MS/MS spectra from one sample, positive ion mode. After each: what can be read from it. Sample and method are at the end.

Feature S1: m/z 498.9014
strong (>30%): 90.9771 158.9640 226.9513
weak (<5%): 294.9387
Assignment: Probably not a sample metabolite as such: salt cluster ion, C7H3O10F6Na6+. Retention 107 s.

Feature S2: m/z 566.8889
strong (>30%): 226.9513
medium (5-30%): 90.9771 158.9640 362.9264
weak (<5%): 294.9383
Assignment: Likely inorganic or metal-containing ion. Retention 107 s.

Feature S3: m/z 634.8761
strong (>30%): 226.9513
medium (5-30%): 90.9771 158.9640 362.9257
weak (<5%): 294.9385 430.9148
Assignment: Likely inorganic or metal-containing ion. Retention 107 s.

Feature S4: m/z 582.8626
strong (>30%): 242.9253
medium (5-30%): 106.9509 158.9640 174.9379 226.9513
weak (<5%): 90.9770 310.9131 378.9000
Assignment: Likely inorganic or metal-containing ion. Retention 107 s.

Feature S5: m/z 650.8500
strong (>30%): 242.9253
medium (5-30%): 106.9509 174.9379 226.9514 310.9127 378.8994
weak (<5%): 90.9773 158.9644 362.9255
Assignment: Likely inorganic or metal-containing ion. Retention 108 s.

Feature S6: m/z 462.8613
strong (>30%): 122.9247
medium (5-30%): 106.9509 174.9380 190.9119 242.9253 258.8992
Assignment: Likely inorganic or metal-containing ion. Retention 108 s.

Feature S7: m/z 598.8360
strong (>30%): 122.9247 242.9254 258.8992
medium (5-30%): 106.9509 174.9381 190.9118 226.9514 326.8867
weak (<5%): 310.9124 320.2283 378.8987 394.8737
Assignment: Likely inorganic or metal-containing ion. Retention 108 s.

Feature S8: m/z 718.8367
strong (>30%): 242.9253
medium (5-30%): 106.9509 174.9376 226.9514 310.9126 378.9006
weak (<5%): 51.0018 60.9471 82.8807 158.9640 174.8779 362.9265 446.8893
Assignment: Probably not a sample metabolite as such: salt cluster ion, C10H10O20Na10K+. Retention 108 s.

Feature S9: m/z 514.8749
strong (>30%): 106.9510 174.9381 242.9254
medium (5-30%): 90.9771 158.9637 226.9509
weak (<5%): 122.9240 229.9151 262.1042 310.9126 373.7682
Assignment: Likely inorganic or metal-containing ion. Retention 108 s.

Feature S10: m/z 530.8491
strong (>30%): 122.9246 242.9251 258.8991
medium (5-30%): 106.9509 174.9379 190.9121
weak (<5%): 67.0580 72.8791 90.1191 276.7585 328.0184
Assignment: Likely inorganic or metal-containing ion. Retention 108 s.

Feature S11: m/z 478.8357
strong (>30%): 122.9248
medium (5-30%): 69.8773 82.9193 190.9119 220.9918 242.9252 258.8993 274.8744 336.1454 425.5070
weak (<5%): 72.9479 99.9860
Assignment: Likely inorganic or metal-containing ion. Retention 109 s.

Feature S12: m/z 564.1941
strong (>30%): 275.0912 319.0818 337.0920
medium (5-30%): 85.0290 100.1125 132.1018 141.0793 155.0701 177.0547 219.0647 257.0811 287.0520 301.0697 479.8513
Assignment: Ion formula probably C23H34NO15+. Retention 116 s.
Peak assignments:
m/z 337.0920 C16H17O8+
m/z 301.0697 C16H13O6+
m/z 275.0912 C15H15O5+
m/z 257.0811 C15H13O4+
m/z 219.0647 C12H11O4+
m/z 177.0547 C10H9O3+
m/z 155.0701 C8H11O3+
m/z 85.0290 C4H5O2+

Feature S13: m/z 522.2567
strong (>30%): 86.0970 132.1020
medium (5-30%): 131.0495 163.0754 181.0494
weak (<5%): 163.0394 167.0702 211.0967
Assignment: Fragments with one fitting formula: 132.1020 C6H14NO2+, 86.0970 C5H12N+. Tentative formulas, best first: C23H40NO12+ 0.26. Retention 116 s.

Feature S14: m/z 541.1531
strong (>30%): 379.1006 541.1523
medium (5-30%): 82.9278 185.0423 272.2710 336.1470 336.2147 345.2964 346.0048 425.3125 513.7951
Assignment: [M+Na]+ of C22H30O14; a weak lead is Arillatose B, COc1cc(C=CC(=O)OCC2OC(OC3(CO)OC(CO)C(O)C3O)C(O)C(O)C2O)ccc1O or something close to it. Retention 157 s.
Peak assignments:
m/z 541.1523 precursor
m/z 379.1006 C16H20NaO9+
m/z 185.0423 C6H10NaO5+
Structure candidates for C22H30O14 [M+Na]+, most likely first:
Arillatose B, COc1cc(C=CC(=O)OCC2OC(OC3(CO)OC(CO)C(O)C3O)C(O)C(O)C2O)ccc1O (49%)
none of these (51%)

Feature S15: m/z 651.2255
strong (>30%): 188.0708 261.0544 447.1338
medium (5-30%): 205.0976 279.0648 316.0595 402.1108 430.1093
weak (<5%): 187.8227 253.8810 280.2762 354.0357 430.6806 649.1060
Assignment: Ion formula probably C31H39O15+. A better scan would help confirm this. Retention 203 s.
Peak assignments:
m/z 447.1338 C15H27O15+
m/z 430.1093 C18H22O12+•
m/z 316.0595 C16H12O7+•
m/z 279.0648 C17H11O4+
m/z 261.0544 C17H9O3+

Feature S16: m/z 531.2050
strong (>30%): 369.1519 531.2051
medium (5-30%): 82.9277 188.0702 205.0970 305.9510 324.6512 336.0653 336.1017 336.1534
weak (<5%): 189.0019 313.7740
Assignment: C22H36NaO13+; most likely C22H36O13 as [M+Na]+. No structure assigned. A better scan would help confirm this. Retention 203 s.
Peak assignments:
m/z 531.2051 precursor
m/z 369.1519 C16H26NaO8+

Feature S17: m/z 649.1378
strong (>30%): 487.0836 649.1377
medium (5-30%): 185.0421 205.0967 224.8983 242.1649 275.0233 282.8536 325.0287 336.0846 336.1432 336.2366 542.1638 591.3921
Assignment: Likely Quercetin-3,4'-O-di-beta-glucoside, O=c1c(OC2OC(CO)C(O)C(O)C2O)c(-c2ccc(OC3OC(CO)C(O)C(O)C3O)c(O)c2)oc2cc(O)cc(O)c12 or a close isomer (C27H30O17, [M+Na]+). Likely class: Flavonoids. Retention 205 s.
Peak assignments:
m/z 649.1377 precursor
m/z 487.0836 C21H20NaO12+
m/z 336.0846 C16H16O8+•
m/z 185.0421 C6H10NaO5+
Structure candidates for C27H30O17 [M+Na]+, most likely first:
q-Gal-glu, O=c1c(OC2OC(CO)C(O)C(O)C2O)c(-c2ccc(O)c(O)c2)oc2cc(OC3OC(CO)C(O)C(O)C3O)cc(O)c12 (10%)
Quercetin 7,4'-diglucoside, O=c1c(O)c(-c2ccc(OC3OC(CO)C(O)C(O)C3O)c(O)c2)oc2cc(OC3OC(CO)C(O)C(O)C3O)cc(O)c12 (4%)
Linocinamarin, O=c1c(OC2OC(CO)C(O)C(O)C2O)c(-c2ccc(O)cc2)oc2c(OC3OC(CO)C(O)C(O)C3O)c(O)cc(O)c12 (4%)
Quercetin-3,4'-O-di-beta-glucoside, O=c1c(OC2OC(CO)C(O)C(O)C2O)c(-c2ccc(OC3OC(CO)C(O)C(O)C3O)c(O)c2)oc2cc(O)cc(O)c12 (3%)
none of these (79%)

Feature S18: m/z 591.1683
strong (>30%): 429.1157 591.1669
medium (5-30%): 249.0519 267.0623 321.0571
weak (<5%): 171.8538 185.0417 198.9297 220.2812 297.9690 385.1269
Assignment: [M+Na]+ of C26H32O14; a weak lead is O=C(OCc1ccccc1)c1c(OC2OC(CO)C(O)C(O)C2O)cccc1OC1OC(CO)C(O)C(O)C1O or something close to it. Likely class: Organooxygen compounds. Retention 217 s.
Peak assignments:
m/z 591.1669 precursor
m/z 429.1157 C20H22NaO9+
m/z 321.0571 C13H14NaO8+
m/z 267.0623 C14H12NaO4+
m/z 249.0519 C14H10NaO3+
m/z 185.0417 C6H10NaO5+
Structure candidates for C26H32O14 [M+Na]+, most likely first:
O=C(OCc1ccccc1)c1c(OC2OC(CO)C(O)C(O)C2O)cccc1OC1OC(CO)C(O)C(O)C1O (23%)
O=C(OCc1ccccc1)c1cccc(OC2OC(CO)C(O)C(O)C2O)c1OC1OC(CO)C(O)C(O)C1O (11%)
none of these (66%)

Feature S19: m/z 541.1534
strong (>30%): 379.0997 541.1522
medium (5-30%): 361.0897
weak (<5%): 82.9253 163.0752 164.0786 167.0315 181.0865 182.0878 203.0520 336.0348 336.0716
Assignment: Likely Sibiricose A5, COc1cc(C=CC(=O)OC2C(O)C(CO)OC2(CO)OC2OC(CO)C(O)C(O)C2O)ccc1O or a close isomer (C22H30O14, [M+Na]+). Likely class: Cinnamic acids and derivatives. Retention 217 s.
Peak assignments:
m/z 541.1522 precursor
m/z 379.0997 C16H20NaO9+
m/z 361.0897 C16H18NaO8+
m/z 203.0520 C6H12NaO6+
m/z 167.0315 C6H8NaO4+
Structure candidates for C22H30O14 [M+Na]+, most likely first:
Sibiricose A5, COc1cc(C=CC(=O)OC2C(O)C(CO)OC2(CO)OC2OC(CO)C(O)C(O)C2O)ccc1O (7%)
COc1cc(C=CC(=O)OCC2OC(CO)(OC3OC(CO)C(O)C(O)C3O)C(O)C2O)ccc1O (4%)
none of these (89%)

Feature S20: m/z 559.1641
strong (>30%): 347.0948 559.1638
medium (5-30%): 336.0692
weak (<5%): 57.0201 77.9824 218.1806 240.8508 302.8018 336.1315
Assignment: Ion formula probably C22H32NaO15+. A better scan would help confirm this. Retention 227 s.
Peak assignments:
m/z 559.1638 precursor
m/z 347.0948 C12H20NaO10+
m/z 336.0692 C12H16O11+•
Structure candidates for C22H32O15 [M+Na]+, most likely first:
C=CC1C(OC2OC(COC3OC(CO)C(O)C(O)C3O)C(O)C(O)C2O)OC=C2C(=O)OCCC21O (11%)
Leptosperin, COC(=O)c1cc(OC)c(OC2OC(COC3OC(CO)C(O)C(O)C3O)C(O)C(O)C2O)c(OC)c1 (3%)
none of these (86%)

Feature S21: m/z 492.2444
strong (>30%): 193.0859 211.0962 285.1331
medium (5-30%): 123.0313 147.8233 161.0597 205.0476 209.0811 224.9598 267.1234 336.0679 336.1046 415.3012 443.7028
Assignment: Ion formula probably C22H38NO11+. A better scan would help confirm this. Retention 229 s.
Peak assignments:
m/z 336.0679 C12H16O11+•
m/z 285.1331 C14H21O6+
m/z 267.1234 C14H19O5+
m/z 211.0962 C11H15O4+
m/z 209.0811 C11H13O4+
m/z 193.0859 C11H13O3+
m/z 161.0597 C10H9O2+

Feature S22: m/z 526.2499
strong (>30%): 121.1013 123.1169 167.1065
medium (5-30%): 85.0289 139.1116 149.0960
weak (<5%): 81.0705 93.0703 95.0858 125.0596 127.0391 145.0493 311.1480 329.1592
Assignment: [M+NH4]+ of C22H36O13; a weak lead is CC(=CCOC1OC(CO)C(O)C(O)C1O)CCC=C(C)C(=O)OC1OC(CO)C(O)C(O)C1O or something close to it. Retention 233 s.
Peak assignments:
m/z 167.1065 C10H15O2+
m/z 149.0960 C10H13O+
m/z 145.0493 C6H9O4+
m/z 139.1116 C9H15O+
m/z 123.1169 C9H15+
m/z 121.1013 C9H13+
m/z 85.0289 C4H5O2+
m/z 81.0705 C6H9+
Structure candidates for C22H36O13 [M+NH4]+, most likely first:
CC(=CCOC1OC(CO)C(O)C(O)C1O)CCC=C(C)C(=O)OC1OC(CO)C(O)C(O)C1O (20%)
6-O-Oleuropeoylsucrose, CC(C)(O)C1CC=C(C(=O)OCC2OC(OC3(CO)OC(CO)C(O)C3O)C(O)C(O)C2O)CC1 (3%)
none of these (77%)

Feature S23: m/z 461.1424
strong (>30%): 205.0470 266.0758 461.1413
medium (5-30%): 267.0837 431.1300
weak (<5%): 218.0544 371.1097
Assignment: C21H26NaO10+; most likely C21H26O10 as [M+Na]+. No structure assigned. Retention 245 s.
Peak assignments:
m/z 461.1413 precursor
m/z 431.1300 C20H24NaO9+ loss of CH2O
m/z 267.0837 C11H16NaO6+
m/z 266.0758 C11H15NaO6+•
m/z 205.0470 C9H10NaO4+
Structure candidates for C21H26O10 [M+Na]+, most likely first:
COc1cc(C(=O)C(CO)Oc2c(OC)cc(C(O)C(O)CO)cc2OC)ccc1O (in silico) (23%)
none of these (77%)

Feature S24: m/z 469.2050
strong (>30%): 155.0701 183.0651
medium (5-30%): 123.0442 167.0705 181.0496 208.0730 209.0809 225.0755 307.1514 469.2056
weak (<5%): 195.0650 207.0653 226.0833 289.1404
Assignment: C21H34NaO10+; most likely C21H34O10 as [M+Na]+. No structure assigned. A better scan would help confirm this. Retention 246 s.
Peak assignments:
m/z 469.2056 precursor
m/z 307.1514 C15H24NaO5+
m/z 225.0755 C11H13O5+
m/z 209.0809 C11H13O4+
m/z 183.0651 C9H11O4+
m/z 181.0496 C9H9O4+
m/z 167.0705 C9H11O3+
m/z 155.0701 C8H11O3+
m/z 123.0442 C7H7O2+

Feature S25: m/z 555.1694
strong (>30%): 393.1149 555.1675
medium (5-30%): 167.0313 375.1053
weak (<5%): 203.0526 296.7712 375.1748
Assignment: The ion is C23H32NaO14+. A better scan would help confirm this. Retention 247 s.
Peak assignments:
m/z 555.1675 precursor
m/z 393.1149 C17H22NaO9+
m/z 375.1053 C17H20NaO8+
m/z 203.0526 C6H12NaO6+
m/z 167.0313 C6H8NaO4+

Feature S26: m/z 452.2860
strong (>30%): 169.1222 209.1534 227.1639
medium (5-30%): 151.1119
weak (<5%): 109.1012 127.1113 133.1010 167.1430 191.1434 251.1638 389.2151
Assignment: Ion formula probably C21H42NO9+. Retention 254 s.
Peak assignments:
m/z 227.1639 C13H23O3+
m/z 209.1534 C13H21O2+
m/z 169.1222 C10H17O2+
m/z 167.1430 C11H19O+
m/z 151.1119 C10H15O+

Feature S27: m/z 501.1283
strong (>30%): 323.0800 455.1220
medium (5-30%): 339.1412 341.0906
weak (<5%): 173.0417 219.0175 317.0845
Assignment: Neutral losses: CH2O2 to 455.1220. Tentative formulas, best first: C19H25N4O10S+ 0.39. Retention 255 s.

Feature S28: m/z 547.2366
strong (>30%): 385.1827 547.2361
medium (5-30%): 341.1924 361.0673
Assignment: Ion formula probably C23H40NaO13+. Retention 256 s.
Peak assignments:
m/z 547.2361 precursor
m/z 385.1827 C17H30NaO8+
m/z 341.1924 C16H30NaO6+

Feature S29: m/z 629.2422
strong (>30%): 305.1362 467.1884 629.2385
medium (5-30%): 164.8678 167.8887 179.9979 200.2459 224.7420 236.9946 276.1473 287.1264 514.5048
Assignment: Ion formula probably C27H42NaO15+. Retention 258 s.
Peak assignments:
m/z 629.2385 precursor
m/z 467.1884 C21H32NaO10+
m/z 305.1362 C15H22NaO5+
m/z 287.1264 C15H20NaO4+

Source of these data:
Source: Rumex scutatus
MS platform: Orbitrap Fusion
Run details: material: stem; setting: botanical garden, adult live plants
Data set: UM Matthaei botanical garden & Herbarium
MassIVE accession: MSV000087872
